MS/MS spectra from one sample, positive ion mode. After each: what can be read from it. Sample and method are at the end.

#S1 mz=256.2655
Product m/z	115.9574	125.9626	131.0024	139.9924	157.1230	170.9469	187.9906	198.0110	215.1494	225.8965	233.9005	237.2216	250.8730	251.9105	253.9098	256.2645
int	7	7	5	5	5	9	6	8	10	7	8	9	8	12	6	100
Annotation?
Tentative composition C16H34NO+. A better scan would help confirm this. Eluted at 9.0 min.

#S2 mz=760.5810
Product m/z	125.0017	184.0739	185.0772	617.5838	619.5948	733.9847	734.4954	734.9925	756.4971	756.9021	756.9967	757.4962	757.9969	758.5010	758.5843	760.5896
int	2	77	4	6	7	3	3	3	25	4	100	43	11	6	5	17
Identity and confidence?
Composition C42H83NO8P+; not identified further. Some main peaks are unassigned, so the spectrum may be mixed. Eluted at 12.1 min.

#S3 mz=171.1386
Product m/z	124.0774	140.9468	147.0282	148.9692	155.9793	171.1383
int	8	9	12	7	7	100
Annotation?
Tentative composition C10H19O2+. Eluted at 9.6 min.

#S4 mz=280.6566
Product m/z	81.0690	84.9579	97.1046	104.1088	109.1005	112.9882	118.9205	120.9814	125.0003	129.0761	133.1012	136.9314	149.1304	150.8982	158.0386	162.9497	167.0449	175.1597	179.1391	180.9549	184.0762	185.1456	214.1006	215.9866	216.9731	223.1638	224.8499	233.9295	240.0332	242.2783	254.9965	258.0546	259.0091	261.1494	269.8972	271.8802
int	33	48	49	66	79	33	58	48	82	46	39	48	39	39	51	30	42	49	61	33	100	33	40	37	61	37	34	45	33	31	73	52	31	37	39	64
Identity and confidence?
Reads as inorganic or metal-containing ion. A better scan would help confirm this. Confidence 0.67. Eluted at 7.5 min.

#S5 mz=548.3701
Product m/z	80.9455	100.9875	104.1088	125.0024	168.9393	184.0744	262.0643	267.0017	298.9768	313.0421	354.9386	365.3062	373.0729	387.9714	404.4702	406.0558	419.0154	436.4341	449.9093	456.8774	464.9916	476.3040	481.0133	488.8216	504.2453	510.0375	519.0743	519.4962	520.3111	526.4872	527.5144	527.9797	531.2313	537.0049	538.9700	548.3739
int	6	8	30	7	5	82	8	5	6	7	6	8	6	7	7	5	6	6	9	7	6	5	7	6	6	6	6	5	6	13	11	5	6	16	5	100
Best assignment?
Likely the lipid LPC 20:2 (C28H54NO7P, [M+H]+). Confidence 0.74. Eluted at 7.8 min.

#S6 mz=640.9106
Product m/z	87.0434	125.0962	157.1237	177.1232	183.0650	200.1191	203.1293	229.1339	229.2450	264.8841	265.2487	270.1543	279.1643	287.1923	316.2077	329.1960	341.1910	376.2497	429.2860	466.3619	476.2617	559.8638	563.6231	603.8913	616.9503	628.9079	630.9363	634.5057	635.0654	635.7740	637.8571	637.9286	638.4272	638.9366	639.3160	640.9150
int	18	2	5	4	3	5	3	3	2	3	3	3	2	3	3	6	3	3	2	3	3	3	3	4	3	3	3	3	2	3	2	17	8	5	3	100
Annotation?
No formula scored well. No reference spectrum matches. Eluted at 11.2 min.

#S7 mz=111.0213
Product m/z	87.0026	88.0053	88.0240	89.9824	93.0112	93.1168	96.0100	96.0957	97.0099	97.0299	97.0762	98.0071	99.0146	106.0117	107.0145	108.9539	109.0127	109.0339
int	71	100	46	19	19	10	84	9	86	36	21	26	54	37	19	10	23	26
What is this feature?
Precursor loses H2O to 93.0112. No formula scored well. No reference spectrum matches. Eluted at 8.0 min.

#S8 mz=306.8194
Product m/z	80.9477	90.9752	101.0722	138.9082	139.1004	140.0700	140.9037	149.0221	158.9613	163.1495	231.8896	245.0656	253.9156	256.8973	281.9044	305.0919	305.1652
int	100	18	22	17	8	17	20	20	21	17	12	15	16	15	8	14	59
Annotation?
No formula scored well. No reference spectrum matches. Eluted at 14.4 min.

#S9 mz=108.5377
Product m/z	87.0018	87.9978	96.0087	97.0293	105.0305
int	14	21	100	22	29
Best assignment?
No formula scored well. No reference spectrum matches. Eluted at 6.0 min.

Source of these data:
Species: Mus musculus
Instrument: maXis
Material: small intestine
Dataset: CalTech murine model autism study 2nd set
